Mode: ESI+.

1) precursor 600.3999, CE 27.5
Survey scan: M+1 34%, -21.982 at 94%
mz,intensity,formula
86.097,27,C5H12N+
91.949,9,
91.955,10,
104.107,61,C5H14NO+
146.982,100,C2H5NaO4P+
223.811,5,
395.354,34,C25H47O3+
410.456,4,
541.329,72,C27H51NaO7P+ (C3H9N lost)
600.391,7,
Result: C30H60NNaO7P+; most likely C30H60NO7P as [M+Na]+. No structure assigned. Class: Glycerophospholipids. Retention time: 4.7 min.

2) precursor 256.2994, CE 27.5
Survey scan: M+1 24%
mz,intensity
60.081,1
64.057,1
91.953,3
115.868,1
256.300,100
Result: Best ion formula, uncertain: C17H38N+. Retention time: 5.0 min.

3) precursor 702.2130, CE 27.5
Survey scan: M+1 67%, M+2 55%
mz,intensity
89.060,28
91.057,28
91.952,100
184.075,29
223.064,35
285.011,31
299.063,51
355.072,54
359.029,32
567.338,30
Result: Reads as siloxane background ion. A better scan would help confirm this. Retention time: 4.8 min.

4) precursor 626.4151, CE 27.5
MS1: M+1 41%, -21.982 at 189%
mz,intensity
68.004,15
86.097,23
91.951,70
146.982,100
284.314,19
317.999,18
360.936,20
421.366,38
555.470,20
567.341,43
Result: Precursor loses C3H9N to 567.341. Fragments with one fitting formula: 86.097 C5H12N+. Retention time: 4.8 min.

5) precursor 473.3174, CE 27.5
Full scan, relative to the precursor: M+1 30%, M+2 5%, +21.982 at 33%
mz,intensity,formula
91.953,2,
249.069,2,
305.131,20,C17H22O3P+ (C12H24 lost)
361.193,100,C21H30O3P+ (C8H16 lost)
417.256,28,C25H38O3P+ (C4H8 lost)
Result: Best ion formula, uncertain: C29H46O3P+. Class: Benzene and substituted derivatives. Retention time: 5.1 min.
Candidates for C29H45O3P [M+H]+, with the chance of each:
  CC(C)(C)c1ccc(OP(C)(=O)Oc2ccc(C(C)(C)C)cc2C(C)(C)C)c(C(C)(C)C)c1 (30%)
  bis(2,4-ditert-butylphenyl) methyl phosphite, COP(Oc1ccc(C(C)(C)C)cc1C(C)(C)C)Oc1ccc(C(C)(C)C)cc1C(C)(C)C (11%)
  Cc1cc(C(C)(C)C)c(OP(O)Oc2ccc(C(C)(C)C)cc2C(C)(C)C)c(C(C)(C)C)c1 (4%)
  Cc1cc(C(C)(C)C)cc(C(C)(C)C)c1OP(O)Oc1ccc(C(C)(C)C)cc1C(C)(C)C (3%)
  none of these (52%)

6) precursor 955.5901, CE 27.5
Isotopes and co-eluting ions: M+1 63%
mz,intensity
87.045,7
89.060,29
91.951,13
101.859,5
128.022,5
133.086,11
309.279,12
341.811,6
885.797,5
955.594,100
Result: Fragments with one fitting formula: 89.060 C4H9O2+, 87.045 C4H7O2+. Retention time: 4.7 min.

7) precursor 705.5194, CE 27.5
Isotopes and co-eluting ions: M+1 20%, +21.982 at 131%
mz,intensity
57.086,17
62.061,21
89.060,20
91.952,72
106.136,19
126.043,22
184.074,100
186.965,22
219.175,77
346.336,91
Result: Fragments with one fitting formula: 89.060 C4H9O2+, 62.061 C2H8NO+. Retention time: 4.7 min.

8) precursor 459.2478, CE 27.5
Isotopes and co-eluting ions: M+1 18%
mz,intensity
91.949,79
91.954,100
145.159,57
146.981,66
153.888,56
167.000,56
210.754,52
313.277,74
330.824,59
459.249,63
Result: Best ion formula, uncertain: C21H41NaO7P+. Much of the strong signal is not assigned to this ion. Retention time: 4.8 min.

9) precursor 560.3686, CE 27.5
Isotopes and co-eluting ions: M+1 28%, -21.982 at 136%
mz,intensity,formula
78.930,3,
86.097,16,C5H12N+
91.950,7,
104.107,100,C5H14NO+
133.855,4,
146.982,20,C2H5NaO4P+
247.189,4,C13H27O4+
355.321,11,C22H43O3+
501.296,86,C24H47NaO7P+ (C3H9N lost)
560.369,9,precursor
Result: Probably LPC 19:0, C27H56NO7P, as [M+Na]+. Retention time: 4.7 min.

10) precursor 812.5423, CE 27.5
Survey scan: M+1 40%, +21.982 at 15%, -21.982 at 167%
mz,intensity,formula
86.097,43,C5H12N+
89.060,46,
91.950,35,
107.978,14,
133.087,19,
184.074,73,
257.025,14,
309.281,24,C20H37O2+
466.285,13,
629.479,100,
Result: Probably PC 34:2;O2, C42H80NO10P, as [M+Na]+. This ion alone may not settle the call. Retention time: 4.7 min.

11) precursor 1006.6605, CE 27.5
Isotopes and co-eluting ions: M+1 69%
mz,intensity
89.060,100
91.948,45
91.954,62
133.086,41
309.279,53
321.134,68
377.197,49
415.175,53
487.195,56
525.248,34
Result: Fragments with one fitting formula: 89.060 C4H9O2+. Retention time: 5.1 min.

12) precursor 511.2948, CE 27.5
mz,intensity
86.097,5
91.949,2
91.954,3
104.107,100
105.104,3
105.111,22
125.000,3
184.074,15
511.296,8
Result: Ion formula C29H45NaO4P+; adduct and structure open. This ion alone may not settle the call. Much of the strong signal is not assigned to this ion. The spectrum may be mixed. Retention time: 4.5 min.

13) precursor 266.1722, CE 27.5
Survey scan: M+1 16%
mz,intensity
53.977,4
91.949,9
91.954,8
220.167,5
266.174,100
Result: Best ion formula, uncertain: C13H25NNaO3+. A better scan would help confirm this. Retention time: 4.5 min.

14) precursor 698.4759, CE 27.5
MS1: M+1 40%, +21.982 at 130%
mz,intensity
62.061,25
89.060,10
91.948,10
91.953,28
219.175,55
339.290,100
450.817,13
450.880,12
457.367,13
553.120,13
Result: Fragments with one fitting formula: 89.060 C4H9O2+, 62.061 C2H8NO+. Tentative formulas, best first: C38H69NO8P+, score 0.48. Retention time: 4.7 min.

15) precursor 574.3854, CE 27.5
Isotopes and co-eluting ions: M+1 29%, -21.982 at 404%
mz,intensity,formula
86.097,24,C5H12N+
91.950,9,
91.955,5,
104.107,18,C5H14NO+
146.982,100,C2H5NaO4P+
170.143,4,
369.337,38,C23H45O3+
382.202,5,C16H33NO7P+ (C12H25Na lost)
515.312,56,C25H49NaO7P+ (C3H9N lost)
574.390,9,precursor
Result: C28H58NNaO7P+; most likely C28H58NO7P as [M+Na]+. No structure assigned. Class: Glycerophospholipids. Retention time: 4.6 min.
Candidates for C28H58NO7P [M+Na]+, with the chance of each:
  CC(C)CCCCCCCCCCCCCC(C)CC(=O)OCC(O)COP(=O)([O-])OCC[N+](C)(C)C (25%)
  CCCCCCCCCCCCCCCCOC(C)(C)C(COP(=O)([O-])OCC[N+](C)(C)C)OC(C)=O (8%)
  none of these (67%)

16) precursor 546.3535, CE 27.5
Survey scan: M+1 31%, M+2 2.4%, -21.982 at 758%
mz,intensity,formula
81.955,6,
86.097,13,C5H12N+
91.951,19,
104.107,100,C5H14NO+
146.982,29,C2H5NaO4P+
184.074,13,
341.306,13,C21H41O3+
487.280,84,C23H45NaO7P+ (C3H9N lost)
491.454,6,
528.464,7,
Result: C26H54NNaO7P+; most likely C26H54NO7P as [M+Na]+. No structure assigned. Class: Glycerophospholipids. Retention time: 4.9 min.

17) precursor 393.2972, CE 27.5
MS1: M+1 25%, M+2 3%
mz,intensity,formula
61.893,1,
116.949,1,
281.173,7,C14H26NaO4+ (C8H16 lost)
287.277,1,
393.298,100,precursor
Result: Best ion formula, uncertain: C22H42NaO4+. Retention time: 5.0 min.
Candidates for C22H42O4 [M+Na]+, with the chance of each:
  Dioctyl adipate, CCCCCCCCOC(=O)CCCCC(=O)OCCCCCCCC (33%)
  Di(2-ethylhexyl) adipate, CCCCC(CC)COC(=O)CCCCC(=O)OCC(CC)CCCC (9%)
  none of these (58%)

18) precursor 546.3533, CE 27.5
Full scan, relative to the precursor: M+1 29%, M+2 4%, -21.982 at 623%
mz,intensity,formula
86.097,17,C5H12N+
91.953,3,
104.107,100,C5H14NO+
146.982,25,C2H5NaO4P+
184.074,6,
341.306,12,C21H41O3+
487.281,89,C23H45NaO7P+ (C3H9N lost)
546.354,6,precursor
Result: C26H54NNaO7P+; most likely C26H54NO7P as [M+Na]+. No structure assigned. Class: Glycerophospholipids. Retention time: 4.5 min.

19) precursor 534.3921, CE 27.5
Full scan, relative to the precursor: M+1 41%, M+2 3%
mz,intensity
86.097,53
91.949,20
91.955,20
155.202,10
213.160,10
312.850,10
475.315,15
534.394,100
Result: Ion formula C28H57NO6P+; adduct and structure open. This ion alone may not settle the call. Retention time: 4.8 min.

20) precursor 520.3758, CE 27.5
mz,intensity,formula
86.097,19,C5H12N+
91.952,7,
104.107,56,C5H14NO+
125.000,4,C2H6O4P+
163.016,4,
184.074,100,C5H15NO4P+
258.112,3,
309.279,8,C20H37O2+
461.305,5,C24H46O6P+ (C3H9N lost)
520.382,27,precursor
Result: C27H55NO6P+; most likely C27H54NO6P as [M+H]+. No structure assigned. Class: Glycerophospholipids. The spectrum may be mixed. Retention time: 4.4 min.

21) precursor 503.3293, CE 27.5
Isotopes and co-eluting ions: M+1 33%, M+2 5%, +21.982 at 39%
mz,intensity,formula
57.070,30,C4H9+
71.086,43,C5H11+
85.102,11,C6H13+
91.950,35,
140.905,12,
251.048,100,C12H12O4P+
347.180,21,C20H28O3P+ (C10H20O lost)
377.191,44,C21H30O4P+ (C9H18 lost)
Result: C30H48O4P+; most likely C30H47O4P as [M+H]+. No structure assigned. Class: Organic phosphoric acids and derivatives. Retention time: 4.6 min.
Candidates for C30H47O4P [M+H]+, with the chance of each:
  bis(4-nonylphenyl) hydrogen phosphate, CCCCCCCCCc1ccc(OP(=O)(O)Oc2ccc(CCCCCCCCC)cc2)cc1 (23%)
  CC(C)CCCCCCc1ccc(OP(=O)(O)Oc2ccc(CCCCCCC(C)C)cc2)cc1 (in silico) (5%)
  none of these (72%)

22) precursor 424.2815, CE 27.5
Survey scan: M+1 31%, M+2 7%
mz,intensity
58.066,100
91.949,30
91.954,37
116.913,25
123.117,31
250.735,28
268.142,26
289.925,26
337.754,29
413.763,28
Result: Fragments with one fitting formula: 123.117 C9H15+, 58.066 C3H8N+. Retention time: 4.4 min.

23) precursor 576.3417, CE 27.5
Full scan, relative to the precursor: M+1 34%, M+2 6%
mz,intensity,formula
86.097,14,C5H12N+
91.948,10,
91.954,11,
104.107,100,C5H14NO+
184.074,43,
190.038,6,
230.077,6,
432.680,5,
485.699,6,
517.269,10,C24H47KO7P+ (C3H9N lost)
Result: C27H56KNO7P+; most likely C27H56NO7P as [M+K]+. No structure assigned. Class: Glycerophospholipids. This ion alone may not settle the call. Retention time: 4.4 min.

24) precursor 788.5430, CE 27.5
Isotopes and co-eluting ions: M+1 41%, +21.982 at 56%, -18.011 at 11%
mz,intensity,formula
87.044,5,C4H7O2+
89.060,16,
91.951,5,
96.963,2,
125.000,3,
133.087,10,
177.115,2,
184.074,100,C5H15NO4P+
309.280,7,C20H37O2+
326.030,2,
Result: Probably PS 36:2, C42H78NO10P, as [M+H]+. Retention time: 4.8 min.

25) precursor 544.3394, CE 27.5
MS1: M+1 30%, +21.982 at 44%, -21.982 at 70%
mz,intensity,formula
86.097,17,C5H12N+
91.954,7,
104.107,100,C5H14NO+
146.983,17,C2H5NaO4P+
184.074,90,
251.049,3,
339.290,7,
485.264,55,C23H43NaO7P+ (C3H9N lost)
526.331,5,C26H50NNaO6P+ (H2O lost)
544.336,8,precursor
Result: C26H52NNaO7P+; most likely C26H52NO7P as [M+Na]+. No structure assigned. Class: Glycerophospholipids. Retention time: 4.7 min.

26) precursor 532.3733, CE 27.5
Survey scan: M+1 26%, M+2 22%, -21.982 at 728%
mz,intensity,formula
86.097,18,C5H12N+
91.951,4,
104.107,77,C5H14NO+
146.982,4,
473.234,4,
473.302,100,C23H47NaO6P+ (C3H9N lost)
532.374,6,precursor
Result: Probably LPC O-18:0, C26H56NO6P, as [M+Na]+. Retention time: 4.4 min.

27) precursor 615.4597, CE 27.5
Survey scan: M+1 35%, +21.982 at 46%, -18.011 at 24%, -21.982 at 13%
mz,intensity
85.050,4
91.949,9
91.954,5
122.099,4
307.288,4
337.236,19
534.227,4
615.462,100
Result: Best ion formula, uncertain: C36H64NaO6+. A better scan would help confirm this. Retention time: 4.7 min.

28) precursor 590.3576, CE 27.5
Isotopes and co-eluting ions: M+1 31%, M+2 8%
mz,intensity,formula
86.097,20,C5H12N+
91.948,15,
91.954,19,
104.107,100,C5H14NO+
476.332,9,
Result: Probably PC O-20:0, C28H58NO7P, as [M+K]+. This ion alone may not settle the call. Retention time: 4.8 min.

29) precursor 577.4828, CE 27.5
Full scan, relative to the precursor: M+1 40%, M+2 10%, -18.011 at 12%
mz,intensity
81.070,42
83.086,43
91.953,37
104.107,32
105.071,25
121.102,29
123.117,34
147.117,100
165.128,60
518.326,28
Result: Fragments with one fitting formula: 147.117 C11H15+, 123.117 C9H15+, 121.102 C9H13+, 105.071 C8H9+, 104.107 C5H14NO+, 83.086 C6H11+, 81.070 C6H9+. Retention time: 4.7 min.

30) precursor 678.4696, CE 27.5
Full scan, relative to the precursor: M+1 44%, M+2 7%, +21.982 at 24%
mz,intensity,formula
77.086,3,
91.949,6,
91.955,6,
104.107,3,
184.074,100,C5H15NO4P+
416.960,3,
596.927,4,
Result: Ion formula C35H69NO9P+; adduct and structure open. Class: Glycerophospholipids. A better scan would help confirm this. Retention time: 4.4 min.

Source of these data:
Organism or sample type: Mus musculus
Instrument: Thermo Q Exactive Orbitrap
Medium: high-fat diet
Treatment: dimethyl fumarate
Material: blood plasma
This injection: diet: HFD; chromatography: Reversed phase; Thermo Acclaim C30 (150 x 2.1mm,3um)
Data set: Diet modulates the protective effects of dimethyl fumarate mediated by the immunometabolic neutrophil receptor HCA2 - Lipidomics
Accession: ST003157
